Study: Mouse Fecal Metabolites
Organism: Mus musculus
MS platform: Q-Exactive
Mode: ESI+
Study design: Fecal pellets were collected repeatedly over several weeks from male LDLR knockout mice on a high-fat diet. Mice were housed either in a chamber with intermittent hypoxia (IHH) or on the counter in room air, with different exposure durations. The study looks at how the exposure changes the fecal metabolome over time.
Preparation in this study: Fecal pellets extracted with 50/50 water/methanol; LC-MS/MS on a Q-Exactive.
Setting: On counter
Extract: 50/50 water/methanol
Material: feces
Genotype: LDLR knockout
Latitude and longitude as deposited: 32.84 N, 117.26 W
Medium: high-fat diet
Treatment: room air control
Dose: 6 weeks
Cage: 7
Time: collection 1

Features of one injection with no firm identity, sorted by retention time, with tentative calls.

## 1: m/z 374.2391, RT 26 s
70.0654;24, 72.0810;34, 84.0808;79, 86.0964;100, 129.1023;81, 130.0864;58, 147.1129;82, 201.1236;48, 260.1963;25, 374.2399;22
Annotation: Fragments: 147.1129 C6H15N2O2+, 129.1023 C6H13N2O+, 86.0964 C5H12N+, 84.0808 C5H10N+. [M+H]+ of C16H31N5O5; a weak lead is asparagylleucyllysine, CC(C)CC(NC(=O)C(N)CC(N)=O)C(=O)NC(CCCCN)C(=O)O or something close to it. (p = 0.51).
Candidates for C16H31N5O5 [M+H]+, with the chance of each: asparagylleucyllysine, CC(C)CC(NC(=O)C(N)CC(N)=O)C(=O)NC(CCCCN)C(=O)O (0.21); asparagylisoleucyllysine, CCC(C)C(NC(=O)C(N)CC(N)=O)C(=O)NC(CCCCN)C(=O)O (0.07); not listed (0.72)

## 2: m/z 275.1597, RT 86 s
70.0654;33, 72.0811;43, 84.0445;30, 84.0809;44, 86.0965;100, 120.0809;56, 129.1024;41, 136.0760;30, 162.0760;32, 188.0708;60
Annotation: Neutral losses: C6H10O4 to 129.1024, C8H13NO5 to 72.0811. Ion C12H23N2O5+, likely [M+H]+ of C12H22N2O5; structure open. (p = 0.77)

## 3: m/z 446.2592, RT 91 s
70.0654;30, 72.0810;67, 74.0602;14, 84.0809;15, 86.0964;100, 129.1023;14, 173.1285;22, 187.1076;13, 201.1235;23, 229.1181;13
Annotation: Low-mass fragments fit 86.0964 C5H12N+, 72.0810 C4H10N+, 70.0654 C4H8N+.

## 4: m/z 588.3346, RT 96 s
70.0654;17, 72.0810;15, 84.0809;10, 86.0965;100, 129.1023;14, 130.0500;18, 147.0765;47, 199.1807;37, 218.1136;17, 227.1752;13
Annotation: Ion C25H46N7O9+, likely [M+H]+ of C25H45N7O9; structure open. Class: Polypeptides. (p = 0.90)

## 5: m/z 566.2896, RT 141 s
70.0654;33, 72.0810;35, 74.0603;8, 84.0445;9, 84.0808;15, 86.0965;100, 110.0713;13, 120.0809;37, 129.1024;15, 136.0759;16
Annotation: Low-mass fragments fit 120.0809 C8H10N+, 86.0965 C5H12N+, 72.0810 C4H10N+.

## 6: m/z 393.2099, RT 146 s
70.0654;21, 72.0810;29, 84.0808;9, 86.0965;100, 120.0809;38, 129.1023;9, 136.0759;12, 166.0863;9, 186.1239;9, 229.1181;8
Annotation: Ion C19H29N4O5+, likely [M+H]+ of C19H28N4O5; structure open. This scan alone may not settle the call. (p = 0.80)

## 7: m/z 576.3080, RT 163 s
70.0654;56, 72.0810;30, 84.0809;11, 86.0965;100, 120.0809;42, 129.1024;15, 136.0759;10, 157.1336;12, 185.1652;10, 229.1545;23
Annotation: Low-mass fragments fit 120.0809 C8H10N+, 86.0965 C5H12N+, 70.0654 C4H8N+.

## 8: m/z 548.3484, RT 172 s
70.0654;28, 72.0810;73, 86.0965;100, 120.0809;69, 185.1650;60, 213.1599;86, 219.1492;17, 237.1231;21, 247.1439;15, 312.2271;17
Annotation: Ion C28H46N5O6+, likely [M+H]+ of C28H45N5O6; structure open. (p = 0.86)

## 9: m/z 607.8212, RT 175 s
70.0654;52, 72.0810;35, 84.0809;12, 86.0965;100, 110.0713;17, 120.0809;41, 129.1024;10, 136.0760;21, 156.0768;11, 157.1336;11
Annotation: Low-mass fragments fit 120.0809 C8H10N+, 86.0965 C5H12N+, 70.0654 C4H8N+.

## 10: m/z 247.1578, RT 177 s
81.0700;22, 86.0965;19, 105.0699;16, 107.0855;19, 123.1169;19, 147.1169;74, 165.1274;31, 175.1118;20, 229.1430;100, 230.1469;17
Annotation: Low-mass fragments fit 123.1169 C9H15+, 86.0965 C5H12N+, 81.0700 C6H9+.

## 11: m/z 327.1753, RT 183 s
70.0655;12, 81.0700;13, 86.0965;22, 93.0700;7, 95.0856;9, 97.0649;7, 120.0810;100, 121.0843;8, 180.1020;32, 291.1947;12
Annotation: Low-mass fragments fit 120.0810 C8H10N+, 86.0965 C5H12N+, 81.0700 C6H9+.

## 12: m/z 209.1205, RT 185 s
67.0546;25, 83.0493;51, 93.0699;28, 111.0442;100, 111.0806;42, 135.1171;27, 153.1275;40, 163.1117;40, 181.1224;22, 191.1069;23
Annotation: Formula candidates: C9H21O3S+ 0.16.

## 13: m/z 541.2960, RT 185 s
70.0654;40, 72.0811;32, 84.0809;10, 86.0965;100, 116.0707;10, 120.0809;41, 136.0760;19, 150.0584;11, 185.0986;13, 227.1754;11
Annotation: Low-mass fragments fit 120.0809 C8H10N+, 86.0965 C5H12N+, 70.0654 C4H8N+.

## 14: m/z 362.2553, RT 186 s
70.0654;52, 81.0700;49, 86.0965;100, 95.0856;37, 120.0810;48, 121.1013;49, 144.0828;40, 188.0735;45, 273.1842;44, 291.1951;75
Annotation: Peaks explained: 291.1951 C18H27O3+, 273.1842 C18H25O2+, 121.1013 C9H13+, 81.0700 C6H9+. Ion formula probably C18H36NO6+. (p = 0.90)

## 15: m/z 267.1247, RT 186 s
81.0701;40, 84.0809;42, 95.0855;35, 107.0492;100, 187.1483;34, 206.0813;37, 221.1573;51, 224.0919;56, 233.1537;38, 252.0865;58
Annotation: Low-mass fragments fit 95.0855 C7H11+, 84.0809 C5H10N+, 81.0701 C6H9+.

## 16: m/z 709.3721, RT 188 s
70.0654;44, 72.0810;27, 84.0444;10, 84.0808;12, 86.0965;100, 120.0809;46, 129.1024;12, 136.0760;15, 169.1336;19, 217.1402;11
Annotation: Low-mass fragments fit 120.0809 C8H10N+, 86.0965 C5H12N+, 70.0654 C4H8N+.

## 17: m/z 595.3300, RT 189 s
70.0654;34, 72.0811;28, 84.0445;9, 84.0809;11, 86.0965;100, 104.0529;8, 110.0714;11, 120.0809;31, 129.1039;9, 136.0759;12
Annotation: Low-mass fragments fit 120.0809 C8H10N+, 86.0965 C5H12N+, 70.0654 C4H8N+.

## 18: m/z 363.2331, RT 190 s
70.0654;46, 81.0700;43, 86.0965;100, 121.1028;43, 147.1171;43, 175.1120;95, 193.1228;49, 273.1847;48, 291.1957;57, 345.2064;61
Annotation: Low-mass fragments fit 86.0965 C5H12N+, 81.0700 C6H9+, 70.0654 C4H8N+.

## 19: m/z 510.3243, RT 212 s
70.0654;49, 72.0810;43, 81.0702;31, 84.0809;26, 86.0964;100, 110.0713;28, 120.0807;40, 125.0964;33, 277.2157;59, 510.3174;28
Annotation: Ion formula probably C24H48NO10+. This scan alone may not settle the call. (p = 0.84)

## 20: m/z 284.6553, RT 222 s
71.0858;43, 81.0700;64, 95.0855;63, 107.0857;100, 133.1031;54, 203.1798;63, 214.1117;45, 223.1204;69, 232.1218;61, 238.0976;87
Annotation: Low-mass fragments fit 81.0700 C6H9+, 71.0858 C5H11+.

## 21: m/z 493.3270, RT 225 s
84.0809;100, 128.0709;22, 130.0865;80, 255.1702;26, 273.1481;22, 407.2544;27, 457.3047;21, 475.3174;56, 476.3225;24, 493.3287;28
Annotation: Neutral losses: H2O to 475.3174, 2 H2O to 457.3047. Peaks explained: 475.3174 C27H43N2O5+, 130.0865 C6H12NO2+, 84.0809 C5H10N+. Ion C27H45N2O6+, likely [M+H]+ of C27H44N2O6; structure open. (p = 0.76)

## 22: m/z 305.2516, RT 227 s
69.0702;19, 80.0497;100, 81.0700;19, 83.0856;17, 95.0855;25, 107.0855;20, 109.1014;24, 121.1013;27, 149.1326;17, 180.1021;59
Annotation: Low-mass fragments fit 95.0855 C7H11+, 81.0700 C6H9+, 80.0497 C5H6N+.

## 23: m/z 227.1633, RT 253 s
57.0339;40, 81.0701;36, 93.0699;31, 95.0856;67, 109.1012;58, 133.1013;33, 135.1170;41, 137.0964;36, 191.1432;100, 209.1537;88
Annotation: Neutral losses: H2O to 209.1537, 2 H2O to 191.1432. Low-mass fragments fit 135.1170 C10H15+, 109.1012 C8H13+, 95.0856 C7H11+.

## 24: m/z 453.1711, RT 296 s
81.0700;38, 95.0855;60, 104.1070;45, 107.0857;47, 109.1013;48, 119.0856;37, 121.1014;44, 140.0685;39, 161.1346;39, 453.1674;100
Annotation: Low-mass fragments fit 109.1013 C8H13+, 107.0857 C8H11+, 95.0855 C7H11+.

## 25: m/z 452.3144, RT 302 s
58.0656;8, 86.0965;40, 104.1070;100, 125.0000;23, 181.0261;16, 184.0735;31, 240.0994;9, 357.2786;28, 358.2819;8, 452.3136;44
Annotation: A weak lead: LPC O-14:1, C22H46NO6P, [M+H]+. (p = 0.56)

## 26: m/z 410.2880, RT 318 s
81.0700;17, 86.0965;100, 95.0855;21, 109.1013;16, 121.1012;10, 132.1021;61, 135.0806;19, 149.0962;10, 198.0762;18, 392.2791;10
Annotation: Neutral losses: H2O to 392.2791. Main product ions: 132.1021 C6H14NO2+, 95.0855 C7H11+, 86.0965 C5H12N+. Ion formula probably C23H40NO5+. (p = 0.74)

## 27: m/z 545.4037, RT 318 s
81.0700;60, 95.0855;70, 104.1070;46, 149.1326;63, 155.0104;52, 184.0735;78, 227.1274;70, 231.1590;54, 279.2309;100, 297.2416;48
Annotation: Low-mass fragments fit 149.1326 C11H17+, 95.0855 C7H11+, 81.0700 C6H9+.

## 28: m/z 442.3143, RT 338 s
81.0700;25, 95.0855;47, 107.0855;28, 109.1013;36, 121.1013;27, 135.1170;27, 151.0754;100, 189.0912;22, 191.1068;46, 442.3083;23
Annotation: Formula candidates: C24H44NO6+ 0.85. The first would be C24H43NO6 as [M+H]+. Under C24H44NO6+: peaks explained: 191.1068 C12H15O2+, 151.0754 C9H11O2+, 109.1013 C8H13+, 95.0855 C7H11+.

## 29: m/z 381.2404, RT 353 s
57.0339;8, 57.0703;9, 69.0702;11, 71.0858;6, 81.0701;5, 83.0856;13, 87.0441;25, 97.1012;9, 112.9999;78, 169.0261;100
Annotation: Low-mass fragments fit 87.0441 C4H7O2+, 83.0856 C6H11+, 69.0702 C5H9+. Formula candidates: C18H38O6P+ 0.24.
